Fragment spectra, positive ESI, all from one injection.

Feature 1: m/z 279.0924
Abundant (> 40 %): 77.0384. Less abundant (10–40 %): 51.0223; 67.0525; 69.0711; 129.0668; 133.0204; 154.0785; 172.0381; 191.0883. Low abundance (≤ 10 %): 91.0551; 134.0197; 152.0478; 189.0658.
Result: The ion is C18H16OP+. This scan alone may not settle the call. RT 5.5 min.

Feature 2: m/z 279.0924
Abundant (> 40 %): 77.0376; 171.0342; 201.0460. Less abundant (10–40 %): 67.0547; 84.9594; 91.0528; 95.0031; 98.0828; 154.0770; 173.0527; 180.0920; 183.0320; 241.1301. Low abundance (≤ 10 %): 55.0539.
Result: Likely Triphenylphosphine oxide, O=P(c1ccccc1)(c1ccccc1)c1ccccc1 (C18H15OP, [M+H]+). RT 5.6 min.

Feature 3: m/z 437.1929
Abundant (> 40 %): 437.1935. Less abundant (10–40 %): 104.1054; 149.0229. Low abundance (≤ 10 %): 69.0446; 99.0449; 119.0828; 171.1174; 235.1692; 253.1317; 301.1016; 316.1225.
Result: Tentative composition C24H30NaO6+. This scan alone may not settle the call. RT 5.6 min.

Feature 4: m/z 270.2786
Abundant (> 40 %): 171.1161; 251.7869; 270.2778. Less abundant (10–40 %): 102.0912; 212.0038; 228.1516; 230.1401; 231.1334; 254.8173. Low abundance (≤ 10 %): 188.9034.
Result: Tentative composition C17H36NO+. This scan alone may not settle the call. Some main peaks are unassigned, so the spectrum may be mixed. RT 5.6 min.

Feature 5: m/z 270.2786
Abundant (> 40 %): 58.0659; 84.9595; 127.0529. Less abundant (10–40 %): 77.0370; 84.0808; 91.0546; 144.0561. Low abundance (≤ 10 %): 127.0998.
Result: Tentative composition C17H36NO+. This scan alone may not settle the call. RT 5.6 min.

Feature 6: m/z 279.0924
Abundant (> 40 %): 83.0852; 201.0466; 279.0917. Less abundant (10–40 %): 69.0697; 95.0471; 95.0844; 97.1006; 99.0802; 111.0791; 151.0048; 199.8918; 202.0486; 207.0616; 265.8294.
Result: Likely Triphenylphosphine oxide, O=P(c1ccccc1)(c1ccccc1)c1ccccc1 (C18H15OP, [M+H]+). RT 5.6 min.

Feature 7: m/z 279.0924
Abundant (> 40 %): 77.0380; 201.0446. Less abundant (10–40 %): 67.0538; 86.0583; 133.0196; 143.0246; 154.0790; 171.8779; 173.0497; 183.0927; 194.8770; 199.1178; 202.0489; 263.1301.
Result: Losses from the precursor: C6H6 to 201.0446. The ion is C18H16OP+. RT 5.6 min.

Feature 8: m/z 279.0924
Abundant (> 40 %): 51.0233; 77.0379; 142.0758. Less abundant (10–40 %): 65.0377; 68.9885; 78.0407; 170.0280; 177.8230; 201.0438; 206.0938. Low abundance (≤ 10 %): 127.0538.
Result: Losses from the precursor: C6H6 to 201.0438. The ion is C18H16OP+. This scan alone may not settle the call. RT 5.6 min.

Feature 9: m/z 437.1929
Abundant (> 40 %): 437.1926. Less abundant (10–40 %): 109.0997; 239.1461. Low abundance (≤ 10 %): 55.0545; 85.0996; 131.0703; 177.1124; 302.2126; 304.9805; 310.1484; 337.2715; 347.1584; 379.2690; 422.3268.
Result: Tentative composition C24H30NaO6+. This scan alone may not settle the call. RT 5.6 min.

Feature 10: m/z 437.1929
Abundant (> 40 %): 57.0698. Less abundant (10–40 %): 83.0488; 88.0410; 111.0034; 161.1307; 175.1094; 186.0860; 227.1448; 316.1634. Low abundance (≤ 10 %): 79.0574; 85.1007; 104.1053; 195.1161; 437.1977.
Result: Tentative composition C24H30NaO6+. This scan alone may not settle the call. RT 5.6 min.

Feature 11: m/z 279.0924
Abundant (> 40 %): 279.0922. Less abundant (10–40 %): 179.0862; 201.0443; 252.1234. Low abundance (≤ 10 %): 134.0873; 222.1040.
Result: Losses from the precursor: C6H6 to 201.0443. The ion is C18H16OP+. This scan alone may not settle the call. RT 5.6 min.

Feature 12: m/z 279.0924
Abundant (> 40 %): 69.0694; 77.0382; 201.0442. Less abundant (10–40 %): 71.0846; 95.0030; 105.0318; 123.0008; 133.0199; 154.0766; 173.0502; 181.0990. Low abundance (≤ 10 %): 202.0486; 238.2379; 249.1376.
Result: Losses from the precursor: C6H6 to 201.0442. Likely Triphenylphosphine oxide, O=P(c1ccccc1)(c1ccccc1)c1ccccc1 (C18H15OP, [M+H]+). RT 5.6 min.

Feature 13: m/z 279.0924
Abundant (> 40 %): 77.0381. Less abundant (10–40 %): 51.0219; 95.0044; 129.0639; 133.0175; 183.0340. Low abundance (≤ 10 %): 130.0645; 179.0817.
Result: The ion is C18H16OP+. RT 5.6 min.

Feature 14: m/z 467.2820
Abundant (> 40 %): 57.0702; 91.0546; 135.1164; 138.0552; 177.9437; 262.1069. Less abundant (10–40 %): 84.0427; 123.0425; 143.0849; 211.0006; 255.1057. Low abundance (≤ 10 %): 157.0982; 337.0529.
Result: Small ions: 138.0552 C7H8NO2+, 135.1164 C10H15+, 57.0702 C4H9+. RT 5.6 min.

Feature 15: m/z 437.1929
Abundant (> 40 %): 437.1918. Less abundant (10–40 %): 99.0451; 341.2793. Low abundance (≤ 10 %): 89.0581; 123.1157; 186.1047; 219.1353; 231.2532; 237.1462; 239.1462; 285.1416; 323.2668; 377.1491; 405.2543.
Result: Tentative composition C24H30NaO6+. This scan alone may not settle the call. RT 5.6 min.

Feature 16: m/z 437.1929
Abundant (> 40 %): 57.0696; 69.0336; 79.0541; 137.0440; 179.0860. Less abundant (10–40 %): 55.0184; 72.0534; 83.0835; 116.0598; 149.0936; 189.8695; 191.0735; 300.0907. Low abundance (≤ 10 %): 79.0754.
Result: Tentative composition C24H30NaO6+. This scan alone may not settle the call. RT 5.6 min.

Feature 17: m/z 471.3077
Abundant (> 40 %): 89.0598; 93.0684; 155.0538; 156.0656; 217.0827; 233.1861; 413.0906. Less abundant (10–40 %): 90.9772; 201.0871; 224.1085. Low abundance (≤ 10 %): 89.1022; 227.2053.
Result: Small ions: 156.0656 C7H10NO3+, 89.0598 C4H9O2+. Possible markers: 89.0598 (polyethylene glycol unit). RT 5.6 min.

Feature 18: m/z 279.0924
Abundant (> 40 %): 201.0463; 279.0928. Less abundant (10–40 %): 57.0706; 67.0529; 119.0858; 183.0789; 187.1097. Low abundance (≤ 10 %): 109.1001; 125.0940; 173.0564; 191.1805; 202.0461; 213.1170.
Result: [M+H]+ of C18H15OP; best candidate, uncertain: Triphenylphosphine oxide, O=P(c1ccccc1)(c1ccccc1)c1ccccc1. RT 5.6 min.

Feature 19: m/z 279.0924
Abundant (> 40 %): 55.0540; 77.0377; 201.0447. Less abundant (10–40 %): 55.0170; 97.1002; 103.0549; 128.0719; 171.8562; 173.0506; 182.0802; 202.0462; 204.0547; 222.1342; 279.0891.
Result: Losses from the precursor: C6H6 to 201.0447. The ion is C18H16OP+. RT 5.6 min.

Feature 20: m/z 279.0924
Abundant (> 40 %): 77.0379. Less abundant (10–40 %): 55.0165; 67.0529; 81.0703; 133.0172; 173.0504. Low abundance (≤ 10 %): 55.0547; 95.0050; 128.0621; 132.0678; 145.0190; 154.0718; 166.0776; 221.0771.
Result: Tentative composition C18H16OP+. RT 5.6 min.

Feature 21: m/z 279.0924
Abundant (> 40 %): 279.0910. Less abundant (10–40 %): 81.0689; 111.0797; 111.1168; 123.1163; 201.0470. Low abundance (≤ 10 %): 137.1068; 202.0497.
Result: Tentative composition C18H16OP+. RT 5.7 min.

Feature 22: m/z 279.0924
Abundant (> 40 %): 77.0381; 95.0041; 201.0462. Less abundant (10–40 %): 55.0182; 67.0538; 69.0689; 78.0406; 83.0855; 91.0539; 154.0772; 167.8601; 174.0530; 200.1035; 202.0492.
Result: Likely Triphenylphosphine oxide, O=P(c1ccccc1)(c1ccccc1)c1ccccc1 (C18H15OP, [M+H]+). RT 5.7 min.

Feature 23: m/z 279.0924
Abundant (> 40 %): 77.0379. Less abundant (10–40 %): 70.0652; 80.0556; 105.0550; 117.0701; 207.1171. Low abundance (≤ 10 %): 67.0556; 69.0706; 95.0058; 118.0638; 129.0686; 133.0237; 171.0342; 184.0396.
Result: Candidate ion formulas, none certain: C10H20N2O3PS+ (71% of fragment height). The first would be C10H19N2O3PS as [M+H]+. Assuming C10H20N2O3PS+: assigned ions: 117.0701 C9H9+, 77.0379 C6H5+, 70.0652 C4H8N+. RT 5.7 min.

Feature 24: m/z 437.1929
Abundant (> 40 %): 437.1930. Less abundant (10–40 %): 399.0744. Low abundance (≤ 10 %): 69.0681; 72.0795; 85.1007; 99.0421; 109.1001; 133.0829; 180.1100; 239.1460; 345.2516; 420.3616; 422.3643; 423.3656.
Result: Tentative composition C24H30NaO6+. This scan alone may not settle the call. RT 5.7 min.

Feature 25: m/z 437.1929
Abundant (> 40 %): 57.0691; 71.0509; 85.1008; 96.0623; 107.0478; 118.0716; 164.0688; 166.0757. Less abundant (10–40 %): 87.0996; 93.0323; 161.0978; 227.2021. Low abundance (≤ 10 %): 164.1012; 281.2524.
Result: Tentative composition C24H30NaO6+. This scan alone may not settle the call. RT 5.7 min.

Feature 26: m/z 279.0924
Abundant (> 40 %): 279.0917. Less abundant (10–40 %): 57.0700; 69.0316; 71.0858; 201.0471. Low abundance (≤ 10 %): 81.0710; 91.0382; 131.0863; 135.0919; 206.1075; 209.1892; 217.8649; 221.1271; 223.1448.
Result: The ion is C18H16OP+. This scan alone may not settle the call. RT 5.7 min.

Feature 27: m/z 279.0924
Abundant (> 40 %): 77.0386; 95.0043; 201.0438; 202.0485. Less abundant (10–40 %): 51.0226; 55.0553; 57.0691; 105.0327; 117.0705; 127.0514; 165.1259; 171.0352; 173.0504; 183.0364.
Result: Losses from the precursor: C6H6 to 201.0438. The ion is C18H16OP+. RT 5.7 min.

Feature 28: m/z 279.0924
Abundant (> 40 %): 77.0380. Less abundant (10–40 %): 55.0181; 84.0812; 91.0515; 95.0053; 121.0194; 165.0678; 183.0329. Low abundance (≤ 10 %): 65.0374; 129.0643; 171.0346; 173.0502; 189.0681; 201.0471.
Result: Small ions: 84.0812 C5H10N+, 77.0380 C6H5+, 55.0181 C3H3O+. RT 5.7 min.

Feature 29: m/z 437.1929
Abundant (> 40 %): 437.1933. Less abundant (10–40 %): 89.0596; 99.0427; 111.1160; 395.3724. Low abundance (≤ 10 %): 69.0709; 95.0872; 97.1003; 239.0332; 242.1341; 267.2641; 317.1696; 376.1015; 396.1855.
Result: Tentative composition C24H30NaO6+. This scan alone may not settle the call. RT 5.7 min.

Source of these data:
Organism: Tunicata
Instrument: 6545 Q-TOF LC/MS
Study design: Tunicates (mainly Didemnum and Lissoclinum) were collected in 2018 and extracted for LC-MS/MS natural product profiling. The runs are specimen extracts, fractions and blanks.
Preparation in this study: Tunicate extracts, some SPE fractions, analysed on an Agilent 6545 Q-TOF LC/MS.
Material: tunicate
Method: Agilent 6545 Q-TOF LC/MS
Project: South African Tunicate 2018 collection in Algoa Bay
